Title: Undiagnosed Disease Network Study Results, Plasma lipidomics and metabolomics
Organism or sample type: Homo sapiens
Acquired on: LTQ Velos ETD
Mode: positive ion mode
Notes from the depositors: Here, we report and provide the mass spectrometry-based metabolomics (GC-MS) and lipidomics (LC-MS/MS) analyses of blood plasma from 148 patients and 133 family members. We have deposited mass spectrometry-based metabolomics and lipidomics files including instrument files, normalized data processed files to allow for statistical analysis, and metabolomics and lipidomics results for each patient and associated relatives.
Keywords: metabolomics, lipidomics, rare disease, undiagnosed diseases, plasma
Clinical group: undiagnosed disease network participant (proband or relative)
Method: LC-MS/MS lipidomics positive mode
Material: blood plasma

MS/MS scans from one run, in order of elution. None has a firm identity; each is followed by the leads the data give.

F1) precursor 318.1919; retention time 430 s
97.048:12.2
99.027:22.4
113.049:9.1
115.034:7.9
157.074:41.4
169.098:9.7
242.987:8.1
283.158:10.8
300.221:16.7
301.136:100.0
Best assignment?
The ion is C15H28NO6+. A better scan would help confirm this.

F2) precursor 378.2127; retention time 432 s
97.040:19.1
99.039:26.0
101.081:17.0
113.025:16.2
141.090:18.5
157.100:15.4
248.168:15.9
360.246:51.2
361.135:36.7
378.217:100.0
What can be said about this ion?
Small ions: 97.040 C4H5N2O+.

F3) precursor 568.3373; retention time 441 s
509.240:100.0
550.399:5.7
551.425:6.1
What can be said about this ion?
Best ion formula, uncertain: C28H52NNaO7P+. A better scan would help confirm this. Much of the strong signal is not assigned to this ion.

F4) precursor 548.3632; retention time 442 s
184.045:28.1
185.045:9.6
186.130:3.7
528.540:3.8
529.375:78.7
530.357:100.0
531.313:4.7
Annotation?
Best ion formula, uncertain: C28H53NO7P+. What was isolated is the M+2 isotope of that ion.

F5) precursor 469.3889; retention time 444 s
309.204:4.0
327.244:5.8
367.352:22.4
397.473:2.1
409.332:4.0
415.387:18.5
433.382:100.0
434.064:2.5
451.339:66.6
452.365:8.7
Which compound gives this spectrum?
Best ion formula, uncertain: C28H53O5+. A better scan would help confirm this. Much of the strong signal is not assigned to this ion.

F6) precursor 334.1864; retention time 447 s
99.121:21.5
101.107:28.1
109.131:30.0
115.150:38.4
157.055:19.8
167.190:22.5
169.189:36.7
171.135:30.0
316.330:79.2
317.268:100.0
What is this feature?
The ion is C15H28NO7+. A better scan would help confirm this.

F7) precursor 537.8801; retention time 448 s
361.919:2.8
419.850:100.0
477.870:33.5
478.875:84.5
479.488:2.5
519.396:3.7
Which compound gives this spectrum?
Likely inorganic or metal-containing ion. (p = 0.65)

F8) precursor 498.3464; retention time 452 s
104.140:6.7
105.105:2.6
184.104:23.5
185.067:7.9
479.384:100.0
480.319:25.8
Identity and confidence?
The ion is C24H51NO7P+. What was isolated is the M+2 isotope of that ion.

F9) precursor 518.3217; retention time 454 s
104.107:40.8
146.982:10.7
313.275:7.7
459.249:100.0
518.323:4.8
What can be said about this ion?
Likely the lipid LPC 16:0 (C24H50NO7P, [M+Na]+). (p = 0.73).
Peak assignments: m/z 518.323 C24H50NNaO7P+ (precursor); m/z 459.249 C21H41NaO7P+; m/z 313.275 C19H37O3+; m/z 146.982 C2H5NaO4P+; m/z 104.107 C5H14NO+

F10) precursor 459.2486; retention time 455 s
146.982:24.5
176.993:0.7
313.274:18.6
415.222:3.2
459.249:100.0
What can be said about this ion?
Tentatively C=COP(=O)(O)OCC(O)COC(=O)CCCCCCCCCCCCCCC or a related isomer (C21H41O7P, [M+Na]+). Likely class: Glycerophospholipids. (p = 0.51).
Candidates for C21H41O7P [M+Na]+, with the chance of each: C=COP(=O)(O)OCC(O)COC(=O)CCCCCCCCCCCCCCC 0.25; CCCCCCCCCCCCCCCC(=O)OCC(O)COP1(=O)OCCO1 (in silico) 0.10; other 0.65
Peak assignments: m/z 459.249 C21H41NaO7P+ (precursor); m/z 415.222 C19H37NaO6P+; m/z 313.274 C19H37O3+; m/z 146.982 C2H5NaO4P+

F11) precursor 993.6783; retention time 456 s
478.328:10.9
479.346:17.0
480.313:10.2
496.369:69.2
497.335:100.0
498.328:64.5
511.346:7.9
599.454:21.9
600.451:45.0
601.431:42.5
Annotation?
Best ion formula, uncertain: C48H101N2O14P2+. What was isolated is the M+2 isotope of that ion. (p = 0.85)

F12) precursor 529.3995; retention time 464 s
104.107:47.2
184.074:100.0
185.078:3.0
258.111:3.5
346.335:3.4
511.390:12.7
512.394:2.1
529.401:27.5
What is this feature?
Precursor loses H2O to 511.390. Small ions: 104.107 C5H14NO+.

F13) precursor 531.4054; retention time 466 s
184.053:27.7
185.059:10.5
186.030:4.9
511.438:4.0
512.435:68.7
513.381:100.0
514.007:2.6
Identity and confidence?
Best ion formula, uncertain: C33H55O5+. A better scan would help confirm this. Much of the strong signal is not assigned to this ion.

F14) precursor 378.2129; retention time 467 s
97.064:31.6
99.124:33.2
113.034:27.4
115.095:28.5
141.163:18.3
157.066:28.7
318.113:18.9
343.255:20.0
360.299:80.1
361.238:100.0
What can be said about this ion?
Small ions: 141.163 C10H21+, 113.034 C4H5N2O2+.

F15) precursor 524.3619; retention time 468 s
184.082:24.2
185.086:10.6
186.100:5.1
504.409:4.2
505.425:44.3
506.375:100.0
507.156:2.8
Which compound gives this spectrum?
The ion is C26H53NO7P+. What was isolated is the M+2 isotope of that ion.

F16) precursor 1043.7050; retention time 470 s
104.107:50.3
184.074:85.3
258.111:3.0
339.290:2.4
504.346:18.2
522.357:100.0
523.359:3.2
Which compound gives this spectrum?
The ion is C52H105N2O14P2+. Likely class: Glycerophospholipids. (p = 0.99).
Peak assignments: m/z 184.074 C5H15NO4P+; m/z 104.107 C5H14NO+

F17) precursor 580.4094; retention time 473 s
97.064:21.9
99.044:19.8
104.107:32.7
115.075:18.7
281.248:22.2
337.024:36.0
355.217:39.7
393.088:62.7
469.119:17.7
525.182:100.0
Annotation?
Best ion formula, uncertain: C28H59N3O7P+. A better scan would help confirm this.

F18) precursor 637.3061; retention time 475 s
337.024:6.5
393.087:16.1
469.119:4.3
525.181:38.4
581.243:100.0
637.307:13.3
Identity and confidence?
Best ion formula, uncertain: C33H51O8P2+. Another ion of the same compound would help confirm this. (p = 0.73).
Peak assignments: m/z 637.307 C33H51O8P2+ (precursor); m/z 581.243 C29H43O8P2+; m/z 525.181 C25H35O8P2+; m/z 469.119 C21H27O8P2+; m/z 393.087 C15H23O8P2+; m/z 337.024 C11H15O8P2+

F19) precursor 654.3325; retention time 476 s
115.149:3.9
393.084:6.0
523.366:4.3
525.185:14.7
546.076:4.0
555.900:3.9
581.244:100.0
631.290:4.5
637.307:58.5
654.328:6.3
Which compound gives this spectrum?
Best ion formula, uncertain: C33H54NO8P2+. (p = 0.58).
Candidates for C33H50O8P2 [M+NH4]+, with the chance of each: CC(C)(C)c1ccc(OP2(=O)OCC3(CO2)COP(=O)(Oc2ccc(C(C)(C)C)cc2C(C)(C)C)OC3)c(C(C)(C)C)c1 0.33; other 0.67
Peak assignments: m/z 654.328 C33H54NO8P2+ (precursor); m/z 637.307 C33H51O8P2+; m/z 581.244 C29H43O8P2+

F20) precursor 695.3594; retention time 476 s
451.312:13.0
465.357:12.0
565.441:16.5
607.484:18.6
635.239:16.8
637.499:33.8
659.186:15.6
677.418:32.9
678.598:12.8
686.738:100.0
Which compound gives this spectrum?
Best ion formula, uncertain: C35H57N2O8P2+. Another ion of the same compound would help confirm this.

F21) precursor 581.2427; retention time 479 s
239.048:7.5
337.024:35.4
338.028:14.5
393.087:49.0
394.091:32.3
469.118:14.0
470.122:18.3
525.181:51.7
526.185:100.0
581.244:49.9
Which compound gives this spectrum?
Precursor loses C4H8 to 525.181.

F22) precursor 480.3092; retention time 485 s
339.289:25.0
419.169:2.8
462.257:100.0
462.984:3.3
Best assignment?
Best ion formula, uncertain: C23H47NO7P+. Much of the strong signal is not assigned to this ion.

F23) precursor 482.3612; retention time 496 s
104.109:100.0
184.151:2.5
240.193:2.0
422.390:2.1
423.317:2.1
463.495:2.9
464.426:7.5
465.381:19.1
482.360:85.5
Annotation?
The ion is C24H53NO6P+. A better scan would help confirm this.

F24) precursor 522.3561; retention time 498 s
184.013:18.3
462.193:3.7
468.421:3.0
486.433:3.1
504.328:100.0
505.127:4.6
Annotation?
Best ion formula, uncertain: C26H53NO7P+. Much of the strong signal is not assigned to this ion.

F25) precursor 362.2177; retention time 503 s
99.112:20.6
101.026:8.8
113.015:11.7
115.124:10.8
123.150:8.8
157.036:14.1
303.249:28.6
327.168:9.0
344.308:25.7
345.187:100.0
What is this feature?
The ion is C17H32NO7+. A better scan would help confirm this.

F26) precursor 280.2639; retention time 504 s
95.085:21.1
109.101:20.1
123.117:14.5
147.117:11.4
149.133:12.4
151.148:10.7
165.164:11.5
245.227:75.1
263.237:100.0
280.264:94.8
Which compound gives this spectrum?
A weak lead: FA 18:2 amide, C18H33NO, [M+H]+. (p = 0.64).
Peak assignments: m/z 280.264 C18H34NO+ (precursor); m/z 263.237 C18H31O+; m/z 245.227 C18H29+; m/z 165.164 C12H21+; m/z 151.148 C11H19+; m/z 149.133 C11H17+; m/z 147.117 C11H15+; m/z 123.117 C9H15+; m/z 109.101 C8H13+; m/z 95.085 C7H11+

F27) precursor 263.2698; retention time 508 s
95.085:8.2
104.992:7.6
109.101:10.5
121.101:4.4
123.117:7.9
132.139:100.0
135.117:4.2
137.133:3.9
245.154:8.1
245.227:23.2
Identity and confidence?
Best ion formula, uncertain: C14H35N2O2+. A better scan would help confirm this. (p = 0.72).
Peak assignments: m/z 135.117 C10H15+; m/z 132.139 C7H18NO+; m/z 123.117 C9H15+; m/z 121.101 C9H13+; m/z 109.101 C8H13+; m/z 95.085 C7H11+

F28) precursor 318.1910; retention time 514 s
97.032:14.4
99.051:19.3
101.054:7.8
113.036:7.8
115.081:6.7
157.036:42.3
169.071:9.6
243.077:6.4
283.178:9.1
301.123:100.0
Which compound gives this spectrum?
Best ion formula, uncertain: C15H28NO6+. A better scan would help confirm this.

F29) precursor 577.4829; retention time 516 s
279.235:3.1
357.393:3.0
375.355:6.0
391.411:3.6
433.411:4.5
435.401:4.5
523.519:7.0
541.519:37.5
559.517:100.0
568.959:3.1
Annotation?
The ion is C36H65O5+. A better scan would help confirm this. Much of the strong signal is not assigned to this ion.

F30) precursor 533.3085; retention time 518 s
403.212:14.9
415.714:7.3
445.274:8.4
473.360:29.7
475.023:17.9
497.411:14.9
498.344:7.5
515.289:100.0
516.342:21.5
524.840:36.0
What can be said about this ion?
Best ion formula, uncertain: C28H46NaO8+. A better scan would help confirm this.

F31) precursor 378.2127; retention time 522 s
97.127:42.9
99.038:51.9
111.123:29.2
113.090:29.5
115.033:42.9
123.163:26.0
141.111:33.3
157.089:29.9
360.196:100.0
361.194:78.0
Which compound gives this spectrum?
Best ion formula, uncertain: C17H32NO8+. A better scan would help confirm this.

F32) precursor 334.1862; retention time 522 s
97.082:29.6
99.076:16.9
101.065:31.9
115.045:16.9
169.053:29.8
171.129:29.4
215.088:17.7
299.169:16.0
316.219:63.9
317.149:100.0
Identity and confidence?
No annotation.

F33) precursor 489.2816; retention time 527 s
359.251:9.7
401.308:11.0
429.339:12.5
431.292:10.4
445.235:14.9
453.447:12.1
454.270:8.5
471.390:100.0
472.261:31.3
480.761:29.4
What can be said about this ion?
Best ion formula, uncertain: C26H42NaO7+. A better scan would help confirm this.

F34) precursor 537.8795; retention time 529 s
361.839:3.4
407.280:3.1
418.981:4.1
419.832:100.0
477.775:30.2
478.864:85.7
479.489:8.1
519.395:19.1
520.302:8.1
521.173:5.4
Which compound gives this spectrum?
Likely inorganic or metal-containing ion. (p = 0.80)
